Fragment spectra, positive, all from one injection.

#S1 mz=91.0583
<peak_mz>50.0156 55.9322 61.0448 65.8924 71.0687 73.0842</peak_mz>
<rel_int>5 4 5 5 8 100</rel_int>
The ion is C3H8NO2+. The selected precursor is its M+1 isotope peak. The spectrum may be mixed. It comes off at 1110 s. Energy setting: 53.

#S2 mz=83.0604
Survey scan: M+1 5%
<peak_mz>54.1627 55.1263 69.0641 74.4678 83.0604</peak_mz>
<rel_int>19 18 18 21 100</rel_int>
The ion is C4H7N2+. This scan alone may not settle the call. It comes off at 1112 s. Energy setting: 53.

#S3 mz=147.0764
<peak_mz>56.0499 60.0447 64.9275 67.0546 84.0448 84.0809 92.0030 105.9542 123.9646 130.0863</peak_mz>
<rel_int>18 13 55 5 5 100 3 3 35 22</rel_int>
The ion is C5H11N2O3+. The spectrum may be mixed. It comes off at 1113 s. Energy setting: 53.

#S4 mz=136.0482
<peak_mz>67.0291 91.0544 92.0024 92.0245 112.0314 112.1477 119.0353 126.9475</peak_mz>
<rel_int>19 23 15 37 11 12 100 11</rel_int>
The ion is C4H7N3NaO+. Another ion of the same compound would help confirm this. The spectrum may be mixed. It comes off at 1113 s. Energy setting: 53.

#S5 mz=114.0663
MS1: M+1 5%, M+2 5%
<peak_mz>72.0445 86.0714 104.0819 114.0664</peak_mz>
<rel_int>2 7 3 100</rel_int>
[M+H]+ of C4H7N3O, probably Creatinine, CN1CC(=O)NC1=N. It comes off at 1116 s. Energy setting: 53.
Annotated peaks: 72.0445 C3H6NO+ loss of CH2N2; 86.0714 C3H8N3+ loss of CO; 114.0664 C4H8N3O+ (precursor)
Ranked candidates: Creatinine, CN1CC(=O)NC1=N as [M+H]+ (0.71); Creatine, CN(CC(=O)O)C(=N)N as [M+H-H2O]+ (0.05); none of these (0.24)

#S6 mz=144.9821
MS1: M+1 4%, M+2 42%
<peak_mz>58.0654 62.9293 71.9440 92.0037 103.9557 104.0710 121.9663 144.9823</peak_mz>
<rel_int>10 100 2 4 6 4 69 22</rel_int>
Likely inorganic or metal-containing ion. It comes off at 1116 s. Energy setting: 53.

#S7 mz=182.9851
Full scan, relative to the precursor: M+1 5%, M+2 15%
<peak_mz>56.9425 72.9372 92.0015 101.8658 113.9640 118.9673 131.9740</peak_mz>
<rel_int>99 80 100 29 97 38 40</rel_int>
Likely inorganic or metal-containing ion. It comes off at 1116 s. Energy setting: 53.

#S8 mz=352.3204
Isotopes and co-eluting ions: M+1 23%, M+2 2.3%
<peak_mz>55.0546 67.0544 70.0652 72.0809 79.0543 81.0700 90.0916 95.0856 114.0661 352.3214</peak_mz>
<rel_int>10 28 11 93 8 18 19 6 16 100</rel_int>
[M+H]+ of C22H41NO2; a weak lead is 2-(dimethylamino)ethyl (9Z,12Z)-octadeca-9,12-dienoate, CCCCCC=CCC=CCCCCCCCC(=O)OCCN(C)C or something close to it. Class: Fatty Acyls. It comes off at 1116 s. Energy setting: 53.
Annotated peaks: 55.0546 C4H7+; 67.0544 C5H7+; 70.0652 C4H8N+; 72.0809 C4H10N+; 79.0543 C6H7+; 81.0700 C6H9+; 90.0916 C4H12NO+; 95.0856 C7H11+; 352.3214 C22H42NO2+ (precursor)
Ranked candidates for C22H41NO2 [M+H]+: 2-(dimethylamino)ethyl (9Z,12Z)-octadeca-9,12-dienoate, CCCCCC=CCC=CCCCCCCCC(=O)OCCN(C)C (0.56); N-(1-hydroxybutan-2-yl)octadeca-9,12-dienamide, CCCCCC=CCC=CCCCCCCCC(=O)NC(CC)CO (0.05); none of these (0.39)

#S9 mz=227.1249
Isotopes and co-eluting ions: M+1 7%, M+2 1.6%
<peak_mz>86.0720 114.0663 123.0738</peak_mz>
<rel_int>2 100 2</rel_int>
The ion is C8H15N6O2+. This scan alone may not settle the call. It comes off at 1116 s. Energy setting: 53.
Annotated peaks: 114.0663 C4H8N3O+

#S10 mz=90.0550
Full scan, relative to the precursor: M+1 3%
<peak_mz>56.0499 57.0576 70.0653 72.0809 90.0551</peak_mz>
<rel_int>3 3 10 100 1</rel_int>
The ion is C3H8NO2+. Much of the strong signal is not assigned to this ion. It comes off at 1119 s. Energy setting: 53.

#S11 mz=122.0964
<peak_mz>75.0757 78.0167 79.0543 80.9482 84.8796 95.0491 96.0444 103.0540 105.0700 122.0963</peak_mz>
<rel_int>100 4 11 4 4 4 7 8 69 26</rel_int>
The ion is C8H12N+. The spectrum may be mixed. It comes off at 1119 s. Energy setting: 53.

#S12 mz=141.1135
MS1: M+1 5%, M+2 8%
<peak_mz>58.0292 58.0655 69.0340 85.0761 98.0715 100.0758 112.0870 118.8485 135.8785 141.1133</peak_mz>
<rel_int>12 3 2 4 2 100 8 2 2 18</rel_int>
The ion is C6H13N4+. It comes off at 1119 s. Energy setting: 53.

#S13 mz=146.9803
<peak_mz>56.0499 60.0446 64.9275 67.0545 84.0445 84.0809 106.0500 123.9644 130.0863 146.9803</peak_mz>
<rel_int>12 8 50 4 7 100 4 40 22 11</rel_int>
No annotation. The spectrum may be mixed. It comes off at 1119 s. Energy setting: 53.

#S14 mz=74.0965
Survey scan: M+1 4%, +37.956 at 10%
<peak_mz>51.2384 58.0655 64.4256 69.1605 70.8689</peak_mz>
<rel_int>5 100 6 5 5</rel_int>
Likely formula C4H11N ([M+H]+, ion C4H12N+). Class: Organonitrogen compounds. This scan alone may not settle the call. It comes off at 1120 s. Energy setting: 53.
Annotated peaks: 58.0655 C3H8N+ loss of CH4
Ranked candidates for C4H11N [M+H]+: N-Butylamine, CCCCN (0.29); Isobutylamine, CC(C)CN (0.13); N-methylpropylamine, CCCNC (0.10); none of these (0.48)

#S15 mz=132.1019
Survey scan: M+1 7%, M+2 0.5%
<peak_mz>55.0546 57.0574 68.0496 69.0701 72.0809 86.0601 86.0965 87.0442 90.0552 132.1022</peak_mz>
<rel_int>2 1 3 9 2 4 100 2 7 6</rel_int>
[M+H]+ of C6H13NO2; a weak lead is Leucine, CC(C)CC(N)C(=O)O or something close to it. Class: Carboxylic acids and derivatives. It comes off at 1122 s. Energy setting: 53.
Annotated peaks: 69.0701 C5H9+ loss of CH5NO2; 86.0601 C4H8NO+ loss of C2H6O; 86.0965 C5H12N+ loss of CH2O2; 90.0552 C3H8NO2+ loss of C3H6; 132.1022 C6H14NO2+ (precursor)
Ranked candidates for C6H13NO2 [M+H]+: Leucine, CC(C)CC(N)C(=O)O (0.54); Isoleucine, CCC(C)C(N)C(=O)O (0.06); none of these (0.40)

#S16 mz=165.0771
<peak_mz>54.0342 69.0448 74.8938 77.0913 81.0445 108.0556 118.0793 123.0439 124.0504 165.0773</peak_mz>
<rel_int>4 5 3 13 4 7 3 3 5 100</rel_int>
Ion formula probably C7H9N4O+. It comes off at 1123 s. Energy setting: 53.

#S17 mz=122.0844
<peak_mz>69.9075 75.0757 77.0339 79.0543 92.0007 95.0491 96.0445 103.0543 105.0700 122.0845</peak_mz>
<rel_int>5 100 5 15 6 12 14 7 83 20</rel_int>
Small ions: 79.0543 C6H7+. The spectrum may be mixed. It comes off at 1123 s. Energy setting: 53.

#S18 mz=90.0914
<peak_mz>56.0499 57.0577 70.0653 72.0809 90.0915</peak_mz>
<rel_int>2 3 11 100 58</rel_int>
[M+H]+ of C4H11NO, probably Dimethylethanolamine, CN(C)CCO. Class: Organonitrogen compounds. The spectrum may be mixed. It comes off at 1125 s. Energy setting: 53.
Annotated peaks: 72.0809 C4H10N+ loss of H2O; 90.0915 C4H12NO+ (precursor)
Ranked candidates for C4H11NO [M+H]+: Dimethylethanolamine, CN(C)CCO (0.77); none of these (0.23)

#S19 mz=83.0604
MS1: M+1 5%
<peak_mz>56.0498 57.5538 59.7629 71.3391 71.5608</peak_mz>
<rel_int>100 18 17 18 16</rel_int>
Likely formula C4H6N2 ([M+H]+, ion C4H7N2+). This scan alone may not settle the call. It comes off at 1125 s. Energy setting: 53.
Annotated peaks: 56.0498 C3H6N+ loss of HCN
Ranked candidates for C4H6N2 [M+H]+: Fomepizole, Cc1cn[nH]c1 (0.33); 1-Methylimidazole, Cn1ccnc1 (0.07); 4-methylimidazole, Cc1cnc[nH]1 (0.03); none of these (0.57)

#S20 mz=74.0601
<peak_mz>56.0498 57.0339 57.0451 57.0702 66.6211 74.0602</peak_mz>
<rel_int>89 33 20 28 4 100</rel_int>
Likely formula C3H7NO ([M+H]+, ion C3H8NO+). The spectrum may be mixed. It comes off at 1126 s. Energy setting: 53.
Annotated peaks: 56.0498 C3H6N+ loss of H2O; 57.0339 C3H5O+ loss of NH3; 74.0602 C3H8NO+ (precursor)
Ranked candidates for C3H7NO [M+H]+: Aminoacetone, CC(=O)CN (0.32); none of these (0.68)

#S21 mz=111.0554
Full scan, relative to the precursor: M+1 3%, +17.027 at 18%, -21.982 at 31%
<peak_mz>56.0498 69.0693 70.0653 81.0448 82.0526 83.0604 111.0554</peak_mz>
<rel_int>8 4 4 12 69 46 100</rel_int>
[M+H]+ of C5H6N2O, probably Imidazole-4-acetaldehyde, O=CCc1c[nH]cn1. Class: Azoles. It comes off at 1126 s. Energy setting: 53.
Annotated peaks: 56.0498 C3H6N+ loss of C2HNO; 81.0448 C4H5N2+ loss of CH2O; 83.0604 C4H7N2+ loss of CO; 111.0554 C5H7N2O+ (precursor)
Ranked candidates for C5H6N2O [M+H]+: Imidazole-4-acetaldehyde, O=CCc1c[nH]cn1 (0.82); none of these (0.18)

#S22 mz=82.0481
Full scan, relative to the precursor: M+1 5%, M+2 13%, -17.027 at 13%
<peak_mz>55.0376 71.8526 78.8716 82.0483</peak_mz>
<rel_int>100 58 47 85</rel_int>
The ion is C4H5N2+. The selected precursor is its M+1 isotope peak. It comes off at 1126 s. Energy setting: 53.

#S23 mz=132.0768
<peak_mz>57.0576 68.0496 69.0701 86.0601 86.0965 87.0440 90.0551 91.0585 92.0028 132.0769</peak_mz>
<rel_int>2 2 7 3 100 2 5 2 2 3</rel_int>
The ion is C4H10N3O2+. Much of the strong signal is not assigned to this ion. The spectrum may be mixed. It comes off at 1126 s. Energy setting: 53.

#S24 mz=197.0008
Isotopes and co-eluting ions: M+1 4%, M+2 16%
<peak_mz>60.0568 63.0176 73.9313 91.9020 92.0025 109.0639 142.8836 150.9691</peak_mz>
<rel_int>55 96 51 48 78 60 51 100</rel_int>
Likely inorganic or metal-containing ion. This scan alone may not settle the call. It comes off at 1126 s. Energy setting: 53.

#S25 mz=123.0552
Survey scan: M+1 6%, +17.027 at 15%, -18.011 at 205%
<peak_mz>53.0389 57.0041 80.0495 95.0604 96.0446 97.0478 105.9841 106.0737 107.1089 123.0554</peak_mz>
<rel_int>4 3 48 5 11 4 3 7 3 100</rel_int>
Tentatively Nicotinamide, NC(=O)c1cccnc1 (C6H6N2O, [M+H]+). Class: Pyridines and derivatives. It comes off at 1129 s. Energy setting: 53.
Annotated peaks: 53.0389 C4H5+ loss of C2H2N2O; 80.0495 C5H6N+ loss of HNCO; 95.0604 C5H7N2+ loss of CO; 96.0446 C5H6NO+ loss of HCN; 123.0554 C6H7N2O+ (precursor)
Ranked candidates for C6H6N2O [M+H]+: Nicotinamide, NC(=O)c1cccnc1 (0.62); none of these (0.38)

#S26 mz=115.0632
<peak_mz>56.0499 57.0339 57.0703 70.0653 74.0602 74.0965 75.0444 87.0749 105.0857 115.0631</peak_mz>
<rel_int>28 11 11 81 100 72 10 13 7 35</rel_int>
Small ions: 75.0444 C3H7O2+, 74.0602 C3H8NO+, 70.0653 C4H8N+, 57.0703 C4H9+, 57.0339 C3H5O+, 56.0499 C3H6N+. The spectrum may be mixed. It comes off at 1129 s. Energy setting: 53.

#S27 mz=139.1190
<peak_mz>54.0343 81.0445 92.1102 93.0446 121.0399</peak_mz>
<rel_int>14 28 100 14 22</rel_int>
Unknown. It comes off at 1129 s. Energy setting: 53.

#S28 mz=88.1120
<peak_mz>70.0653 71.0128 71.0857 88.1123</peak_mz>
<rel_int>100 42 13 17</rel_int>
The ion is C5H14N+. The spectrum may be mixed. It comes off at 1129 s. Energy setting: 53.

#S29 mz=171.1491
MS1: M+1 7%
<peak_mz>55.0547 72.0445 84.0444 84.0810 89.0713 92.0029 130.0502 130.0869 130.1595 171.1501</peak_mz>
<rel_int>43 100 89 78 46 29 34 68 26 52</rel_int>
Tentatively 3-Cyclohexyl-1,1-dimethylurea, CN(C)C(=O)NC1CCCCC1 (C9H18N2O, [M+H]+). It comes off at 1129 s. Energy setting: 53.
Annotated peaks: 55.0547 C4H7+; 72.0445 C3H6NO+ loss of C6H13N; 84.0444 C4H6NO+ loss of C5H13N; 84.0810 C5H10N+ loss of C4H9NO; 89.0713 C3H9N2O+ loss of C6H10; 171.1501 C9H19N2O+ (precursor)
Ranked candidates for C9H18N2O [M+H]+: 3-Cyclohexyl-1,1-dimethylurea, CN(C)C(=O)NC1CCCCC1 (0.61); N,N,4,4,6-pentamethyl-5,6-dihydro-1,3-oxazin-2-amine, CC1CC(C)(C)N=C(N(C)C)O1 (0.10); none of these (0.29)

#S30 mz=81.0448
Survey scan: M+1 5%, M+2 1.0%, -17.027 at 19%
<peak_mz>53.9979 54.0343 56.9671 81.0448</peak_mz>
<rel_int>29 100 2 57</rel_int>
Likely formula C4H4N2 ([M+H]+, ion C4H5N2+). It comes off at 1132 s. Energy setting: 53.
Annotated peaks: 54.0343 C3H4N+ loss of HCN; 81.0448 C4H5N2+ (precursor)
Ranked candidates: Pyrimidine, c1cncnc1 as [M+H]+ (0.34); 1H-imidazol-5-ylmethanol, OCc1cnc[nH]1 as [M+H-H2O]+ (0.07); Pyrazine, c1cnccn1 as [M+H]+ (0.03); none of these (0.56)

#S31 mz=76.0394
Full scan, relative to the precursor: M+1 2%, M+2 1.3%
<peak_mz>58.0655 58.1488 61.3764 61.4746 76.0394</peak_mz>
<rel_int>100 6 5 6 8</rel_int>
The ion is C2H6NO2+. This scan alone may not settle the call. Much of the strong signal is not assigned to this ion. It comes off at 1132 s. Energy setting: 53.

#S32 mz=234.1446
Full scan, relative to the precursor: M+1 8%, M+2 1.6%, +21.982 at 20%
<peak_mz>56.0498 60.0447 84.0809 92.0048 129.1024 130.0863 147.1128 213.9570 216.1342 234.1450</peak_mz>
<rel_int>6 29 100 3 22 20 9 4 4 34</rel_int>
[M+H]+ of C9H19N3O4; probably Seryl-lysine, NCCCCC(NC(=O)C(N)CO)C(=O)O or a near isomer. Class: Carboxylic acids and derivatives. It comes off at 1132 s. Energy setting: 53.
Annotated peaks: 56.0498 C3H6N+; 60.0447 C2H6NO+; 84.0809 C5H10N+; 129.1024 C6H13N2O+; 130.0863 C6H12NO2+; 147.1128 C6H15N2O2+ loss of C3H5NO2; 234.1450 C9H20N3O4+ (precursor)
Ranked candidates for C9H19N3O4 [M+H]+: Seryl-lysine, NCCCCC(NC(=O)C(N)CO)C(=O)O (0.78); none of these (0.22)

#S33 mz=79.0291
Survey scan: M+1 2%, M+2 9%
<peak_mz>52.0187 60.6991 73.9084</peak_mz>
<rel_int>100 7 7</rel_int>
Likely formula C4H2N2 ([M+H]+, ion C4H3N2+). This scan alone may not settle the call. It comes off at 1132 s. Energy setting: 53.
Annotated peaks: 52.0187 C3H2N+ loss of HCN
Ranked candidates for C4H2N2 [M+H]+: fumaronitrile, N#CC=CC#N (0.33); none of these (0.67)

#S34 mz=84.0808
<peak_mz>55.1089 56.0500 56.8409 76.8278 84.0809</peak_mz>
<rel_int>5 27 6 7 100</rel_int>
The ion is C5H10N+. This scan alone may not settle the call. The spectrum may be mixed. It comes off at 1132 s. Energy setting: 53.
Annotated peaks: 56.0500 C3H6N+ loss of C2H4; 84.0809 C5H10N+ (precursor)
Ranked candidates for C5H9N [M+H]+: Pentanenitrile, CCCCC#N (0.11); 2-Methylbutyronitrile, CCC(C)C#N (0.05); none of these (0.84)

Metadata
Mass spectrometer: Thermo Q Exactive Orbitrap
Preparation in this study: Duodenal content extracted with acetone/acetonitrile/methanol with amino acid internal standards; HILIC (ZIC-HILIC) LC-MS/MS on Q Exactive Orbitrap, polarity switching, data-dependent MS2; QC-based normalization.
Run type: pooled QC
Run details: material: Duodenum; treatment group: Quality Control; sample source: Quality Control; chromatography: HILIC; Merck SeQuant ZIC-HILIC (150 x 2.1 mm, 5 µm)
Project: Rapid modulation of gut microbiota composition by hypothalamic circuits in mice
